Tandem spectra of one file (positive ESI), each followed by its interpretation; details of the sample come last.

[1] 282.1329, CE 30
	253.8799 = 945
	147.1161 = 615
	137.0964 = 696 <C9H13O+>
	135.1176 = 683 <C10H15+>
	116.9969 = 713
	111.1176 = 812 <C8H15+>
	109.1025 = 802 <C8H13+>
	97.1017 = 767 <C7H13+>
	95.0863 = 971 <C7H11+>
	89.0605 = 741 <C4H9O2+>
	83.0862 = 739 <C6H11+>
	81.0707 = 999 <C6H9+>
	58.0659 = 714 <C3H8N+>
ID: Tentative composition C14H20NO5+. Confidence 0.51. Retention 9.6 min.

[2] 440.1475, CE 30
	423.1944 = 40
	335.1028 = 68 <C19H15N2O4+>
	263.1022 = 253
	220.0453 = 74 <C7H10NO7+>
	217.0634 = 267
	176.0717 = 338 <C10H10NO2+>
	161.0462 = 42
	160.0430 = 999 <C6H10NO2S+>
	148.0752 = 93 <C9H10NO+>
	145.0616 = 181 <C5H9N2O3+>
	120.0812 = 54 <C8H10N+>
	114.0368 = 47 <C5H8NS+>
	106.0498 = 298 <C3H8NO3+>
	91.0543 = 54 <C7H7+>
ID: Tentative composition C19H26N3O7S+. Class: Carboxylic acids and derivatives. Confidence 0.62. Retention 9.7 min.
Structure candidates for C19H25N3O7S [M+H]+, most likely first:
  CC1(C)SC(C(NC(=O)Cc2ccccc2)C(=O)NC(CO)C(=O)O)NC1C(=O)O (in silico) 0.11
  CC1(C)SC(C(N=C(O)Cc2ccccc2)C(=O)OCC(N)C(=O)O)NC1C(=O)O 0.05
  other 0.84

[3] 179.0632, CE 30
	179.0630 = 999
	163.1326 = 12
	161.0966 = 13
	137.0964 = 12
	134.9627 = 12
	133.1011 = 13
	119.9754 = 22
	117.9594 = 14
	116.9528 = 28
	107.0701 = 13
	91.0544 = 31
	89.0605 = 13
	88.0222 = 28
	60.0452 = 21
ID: Small ions: 91.0544 C7H7+. Possible markers: 91.0544 (benzyl or tropylium). Retention 9.6 min.

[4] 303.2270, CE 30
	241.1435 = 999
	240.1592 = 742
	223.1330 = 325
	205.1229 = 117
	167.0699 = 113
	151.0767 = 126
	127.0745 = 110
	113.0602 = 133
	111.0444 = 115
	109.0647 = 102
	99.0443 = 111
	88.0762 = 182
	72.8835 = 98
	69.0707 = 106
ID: Small ions: 113.0602 C6H9O2+, 99.0443 C5H7O2+, 88.0762 C4H10NO+, 69.0707 C5H9+. Candidate ion formulas, none certain: C15H31N2O4+ (44% of fragment height). Retention 9.8 min.

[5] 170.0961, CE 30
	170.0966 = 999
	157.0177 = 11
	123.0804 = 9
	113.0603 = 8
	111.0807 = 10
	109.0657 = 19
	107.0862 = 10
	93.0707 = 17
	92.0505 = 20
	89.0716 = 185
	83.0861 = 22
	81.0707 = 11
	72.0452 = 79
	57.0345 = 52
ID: Composition C12H12N+; not identified further. Retention 9.8 min.

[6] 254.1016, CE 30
	161.0967 = 83 <C11H13O+>
	151.0750 = 33
	149.0231 = 999 <C8H5O3+>
	121.1023 = 37
	113.0602 = 32
	98.9854 = 35
	89.0605 = 763 <C4H9O2+>
ID: Tentative composition C12H16NO5+. Confidence 0.51. Retention 9.6 min.

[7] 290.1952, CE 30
	255.1237 = 80
	227.1280 = 97 <C12H19O4+>
	213.1116 = 85
	195.1014 = 95 <C11H15O3+>
	185.1165 = 73
	169.0865 = 292
	167.1068 = 114
	140.1438 = 518
	137.0964 = 73 <C9H13O+>
	127.0758 = 69 <C7H11O2+>
	100.1130 = 104
	97.0654 = 101 <C6H9O+>
	58.0659 = 999
	57.0709 = 98 <C4H9+>
ID: Tentative composition C14H28NO5+. The call may need more than this one scan. Confidence 0.77. Retention 9.8 min.

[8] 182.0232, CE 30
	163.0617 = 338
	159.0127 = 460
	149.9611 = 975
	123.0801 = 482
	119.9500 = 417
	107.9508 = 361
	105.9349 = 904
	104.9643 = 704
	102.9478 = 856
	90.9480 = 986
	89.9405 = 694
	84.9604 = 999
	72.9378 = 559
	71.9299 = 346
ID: Likely inorganic or metal-containing ion. Confidence 0.80. Retention 9.8 min.

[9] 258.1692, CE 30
	241.1434 = 645 <C13H21O4+>
	223.1330 = 712 <C13H19O3+>
	213.1116 = 657
	195.1376 = 828
	181.0866 = 761 <C10H13O3+>
	119.9528 = 460
	113.0602 = 749 <C6H9O2+>
	111.0799 = 961 <C7H11O+>
	109.1014 = 999 <C8H13+>
	97.0536 = 504
	95.0863 = 879 <C7H11+>
	81.0700 = 449 <C6H9+>
	58.0659 = 647
ID: Composition C13H24NO4+; not identified further. This scan alone may not settle the call. Confidence 0.97. Retention 9.7 min.

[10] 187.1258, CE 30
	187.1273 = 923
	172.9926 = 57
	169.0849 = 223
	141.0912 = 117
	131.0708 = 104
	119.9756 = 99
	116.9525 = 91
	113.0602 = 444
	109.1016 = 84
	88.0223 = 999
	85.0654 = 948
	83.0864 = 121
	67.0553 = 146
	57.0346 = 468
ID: Tentative composition C9H19N2S+. Some main peaks are unassigned, so the spectrum may be mixed. Retention 9.8 min.

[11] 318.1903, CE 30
	179.1061 = 130
	173.0811 = 137 <C8H13O4+>
	157.0870 = 139 <C8H13O3+>
	137.0964 = 287 <C9H13O+>
	125.0595 = 142 <C7H9O2+>
	123.0803 = 280 <C8H11O+>
	115.0753 = 843 <C6H11O2+>
	113.0602 = 137 <C6H9O2+>
	109.1014 = 130 <C8H13+>
	101.0603 = 742 <C5H9O2+>
	99.0443 = 579 <C5H7O2+>
	97.0653 = 999 <C6H9O+>
	95.0863 = 192 <C7H11+>
	58.0659 = 180
ID: C15H28NO6+; most likely C15H24O6 as [M+NH4]+. No structure assigned. Confidence 0.88. Retention 9.6 min.

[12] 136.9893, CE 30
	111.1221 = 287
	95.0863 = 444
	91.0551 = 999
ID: Likely iron adduct ion: FeC2H9O3+. This scan alone may not settle the call. Confidence 0.93. Retention 9.8 min.

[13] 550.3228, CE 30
	331.1869 = 46
	330.1831 = 355 <C18H24N3O3+>
	285.1584 = 43
	261.1614 = 131 <C15H21N2O2+>
	249.1253 = 88 <C13H17N2O3+>
	233.1641 = 312 <C12H19N5+•>
	221.1297 = 62 <C12H17N2O2+>
	203.1392 = 111 <C9H19N2O3+>
	201.1223 = 96
	183.1122 = 251 <C7H13N5O+•>
	173.1286 = 64 <C8H17N2O2+>
	120.0812 = 999 <C8H10N+>
	86.0970 = 203 <C5H12N+>
	72.0816 = 118 <C4H10N+>
ID: Tentative composition C27H44N5O7+. The call may need more than this one scan. Confidence 0.60. Retention 9.8 min.

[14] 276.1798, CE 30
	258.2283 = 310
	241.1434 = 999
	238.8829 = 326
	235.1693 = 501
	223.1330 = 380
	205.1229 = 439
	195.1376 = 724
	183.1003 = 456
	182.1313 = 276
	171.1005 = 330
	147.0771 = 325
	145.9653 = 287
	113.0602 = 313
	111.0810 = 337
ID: Composition C13H26NO5+; not identified further. This scan alone may not settle the call. Retention 9.7 min.

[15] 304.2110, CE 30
	269.1373 = 516
	222.1500 = 527 <C13H20NO2+>
	169.0870 = 979
	125.0595 = 566 <C7H9O2+>
	123.0816 = 534 <C8H11O+>
	114.1119 = 461
	113.0602 = 882 <C6H9O2+>
	111.1177 = 999 <C8H15+>
	97.0654 = 502 <C6H9O+>
	88.0762 = 645 <C4H10NO+>
	53.9534 = 481
	53.0061 = 458
ID: Tentative composition C15H30NO5+. This scan alone may not settle the call. Confidence 0.77. Retention 9.7 min.

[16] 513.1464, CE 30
	336.0999 = 78 <C18H14N3O4+>
	335.1086 = 72
	283.1459 = 59
	220.0422 = 86
	218.0589 = 68
	217.0636 = 235
	179.0490 = 560
	176.0712 = 445 <C10H10NO2+>
	162.0216 = 225
	160.0427 = 999 <C6H10NO2S+>
	148.0752 = 62
	120.0812 = 81 <C8H10N+>
	114.0380 = 61 <C5H8NS+>
	76.0224 = 322 <C2H6NS+>
ID: C21H29N4O7S2+; most likely C21H28N4O7S2 as [M+H]+. No structure assigned. Confidence 0.80. Retention 9.7 min.
Structure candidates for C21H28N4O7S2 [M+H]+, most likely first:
  CC1(C)SC(C(NC(=O)Cc2ccccc2)C(=O)NC(CS)C(=O)NCC(=O)O)NC1C(=O)O (in silico) 0.13
  other 0.87

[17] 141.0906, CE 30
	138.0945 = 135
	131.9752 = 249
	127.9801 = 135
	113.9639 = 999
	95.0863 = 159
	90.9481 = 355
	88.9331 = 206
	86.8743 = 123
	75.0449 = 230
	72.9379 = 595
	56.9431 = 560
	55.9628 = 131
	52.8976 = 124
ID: C8H13O2+; most likely C8H12O2 as [M+H]+. No structure assigned. Some main peaks are unassigned, so the spectrum may be mixed. Retention 9.8 min.

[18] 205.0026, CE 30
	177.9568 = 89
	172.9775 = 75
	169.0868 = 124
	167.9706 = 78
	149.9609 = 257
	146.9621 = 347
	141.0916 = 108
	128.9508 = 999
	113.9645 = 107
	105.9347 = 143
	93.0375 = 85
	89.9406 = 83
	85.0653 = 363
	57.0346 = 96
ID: Likely inorganic or metal-containing ion. Confidence 0.80. Retention 9.8 min.

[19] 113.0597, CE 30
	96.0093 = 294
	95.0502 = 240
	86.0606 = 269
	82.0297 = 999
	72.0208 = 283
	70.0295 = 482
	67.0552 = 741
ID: C6H9O2+; most likely C6H8O2 as [M+H]+. No structure assigned. Retention 9.7 min.

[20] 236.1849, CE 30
	202.7939 = 72
	191.1434 = 82
	190.1224 = 75
	179.1061 = 209
	159.0662 = 106
	149.0231 = 999
	137.0979 = 92
	133.1637 = 76
	101.0603 = 226 <C5H9O2+>
	91.0543 = 89 <C7H7+>
	89.0606 = 469 <C4H9O2+>
	86.0971 = 432 <C5H12N+>
	73.0657 = 347 <C4H9O+>
	57.0709 = 156 <C4H9+>
ID: Composition C11H26NO4+; not identified further. Confidence 0.95. Retention 9.7 min.

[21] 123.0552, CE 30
	123.0557 = 999 <C6H7N2O+ (precursor)>
	96.0450 = 29 <C5H6NO+>
	95.0493 = 22
	81.0707 = 34
	80.0503 = 90 <C5H6N+>
	67.0552 = 26 <C5H7+>
	55.9779 = 13
	52.9783 = 14
ID: [M+H]+ of C6H6N2O; a weak lead is Nicotinamide, NC(=O)c1cccnc1 or something close to it. Confidence 0.64. Retention 9.7 min.
Structure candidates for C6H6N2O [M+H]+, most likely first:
  Nicotinamide, NC(=O)c1cccnc1 0.40
  other 0.60

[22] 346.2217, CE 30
	293.1744 = 531
	198.1531 = 535
	183.1003 = 573
	146.9385 = 451
	140.1425 = 837
	123.0804 = 554 <C8H11O+>
	113.0602 = 988 <C6H9O2+>
	101.0603 = 546 <C5H9O2+>
	99.0443 = 567 <C5H7O2+>
	88.0762 = 999 <C4H10NO+>
	58.0659 = 701 <C3H8N+>
ID: Tentative composition C17H32NO6+. This scan alone may not settle the call. Confidence 0.77. Retention 9.8 min.

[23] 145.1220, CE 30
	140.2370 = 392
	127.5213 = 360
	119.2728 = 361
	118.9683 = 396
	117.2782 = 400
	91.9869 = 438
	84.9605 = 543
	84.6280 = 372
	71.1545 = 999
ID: C8H17O2+; most likely C8H16O2 as [M+H]+. No structure assigned. Some main peaks are unassigned, so the spectrum may be mixed. Retention 9.8 min.

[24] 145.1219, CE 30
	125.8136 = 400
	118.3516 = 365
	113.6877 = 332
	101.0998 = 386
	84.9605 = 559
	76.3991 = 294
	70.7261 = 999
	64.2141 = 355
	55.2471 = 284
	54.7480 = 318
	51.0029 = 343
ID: C8H17O2+; most likely C8H16O2 as [M+H]+. No structure assigned. Some main peaks are unassigned, so the spectrum may be mixed. Retention 9.6 min.

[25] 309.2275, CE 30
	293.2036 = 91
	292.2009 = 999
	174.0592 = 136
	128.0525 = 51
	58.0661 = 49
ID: Composition C16H29N4O2+; not identified further. This ion alone may not settle the call. Retention 9.8 min.

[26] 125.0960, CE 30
	125.0966 = 999 <C8H13O+ (precursor)>
	107.0859 = 139 <C8H11+>
	97.0654 = 54 <C6H9O+>
	84.9605 = 473
	79.0543 = 45 <C6H7+>
	69.0343 = 428 <C4H5O+>
ID: C8H13O+; most likely C8H12O as [M+H]+. No structure assigned. Confidence 0.74. Retention 9.8 min.
Structure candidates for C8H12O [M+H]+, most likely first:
  3,6-dimethylcyclohex-2-en-1-one, CC1=CC(=O)C(C)CC1 0.11
  2,4-dimethylhexa-1,5-dien-3-one, C=CC(C)C(=O)C(=C)C 0.04
  2-methylhepta-2,5-dien-4-one, CC=CC(=O)C=C(C)C 0.04
  other 0.81

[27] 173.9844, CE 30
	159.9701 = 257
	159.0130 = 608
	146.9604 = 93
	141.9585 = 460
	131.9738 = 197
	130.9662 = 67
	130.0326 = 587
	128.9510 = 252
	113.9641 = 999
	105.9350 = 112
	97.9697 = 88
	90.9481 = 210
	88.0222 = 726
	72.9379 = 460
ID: Likely inorganic or metal-containing ion. Confidence 0.80. Retention 9.7 min.

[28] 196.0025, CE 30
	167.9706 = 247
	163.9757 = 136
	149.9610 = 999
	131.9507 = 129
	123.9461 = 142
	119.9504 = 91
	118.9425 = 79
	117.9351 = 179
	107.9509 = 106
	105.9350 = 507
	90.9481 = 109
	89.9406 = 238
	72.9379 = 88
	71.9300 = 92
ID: Likely inorganic or metal-containing ion. Confidence 0.80. Retention 9.7 min.

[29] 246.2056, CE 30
	217.9551 = 415
	201.9230 = 449
	193.1238 = 549
	183.9137 = 883
	169.0870 = 461
	151.1120 = 628 <C10H15O+>
	137.9637 = 437
	133.1011 = 694 <C10H13+>
	125.0966 = 519 <C8H13O+>
	100.0760 = 525 <C5H10NO+>
	93.0699 = 839 <C7H9+>
	86.0970 = 999 <C5H12N+>
	84.9597 = 411
	58.0659 = 480 <C3H8N+>
ID: Tentative composition C13H28NO3+. Confidence 0.68. Retention 9.8 min.

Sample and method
Source: Homo sapiens
Instrument: Agilent 6545 QTOF
Run details: extract: 80% methanol; strain: MDA-MB-231; material: breast cancer cells; genotype: KDM2B knockdown (shKDM2B); chromatography: Reversed phase; Agilent InfityLab Poroshell 120 SB-C18 (100 x 2.1mm, 2.7um)
Project: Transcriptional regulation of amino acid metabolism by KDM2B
